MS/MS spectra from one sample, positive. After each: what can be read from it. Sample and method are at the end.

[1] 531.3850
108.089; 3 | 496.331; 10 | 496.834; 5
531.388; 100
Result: Tentative composition C27H56NaO8+. This ion alone may not settle the call. Elutes at 7.7 min.

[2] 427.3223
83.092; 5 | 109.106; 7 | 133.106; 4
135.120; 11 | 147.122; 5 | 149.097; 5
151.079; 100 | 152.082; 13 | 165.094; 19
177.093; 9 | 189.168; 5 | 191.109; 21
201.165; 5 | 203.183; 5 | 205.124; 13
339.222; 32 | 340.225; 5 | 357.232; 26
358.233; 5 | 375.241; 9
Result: Tentative composition C28H43O3+. Some main peaks are unassigned, so the spectrum may be mixed. Elutes at 7.3 min.

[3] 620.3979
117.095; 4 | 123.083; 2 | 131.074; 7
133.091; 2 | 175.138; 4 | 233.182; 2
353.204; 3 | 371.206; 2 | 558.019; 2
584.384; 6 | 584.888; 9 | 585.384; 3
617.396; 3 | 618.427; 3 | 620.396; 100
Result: Neutral losses: 2 H2O to 584.384. No formula scored well. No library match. Elutes at 7.5 min.

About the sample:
Source: Mus musculus
Instrument: impact
Latitude and longitude as deposited: 32.84 N, 117.26 W
Material: feces
Health: healthy
Time: day 10 post-infection
Infection phase: post
Treatment: uninfected control
Extract: 50% methanol
Method: LC-MS C18 positive ESI, maXis Impact
Tags: Chagas, fecal, Trypanosoma cruzi
Accession: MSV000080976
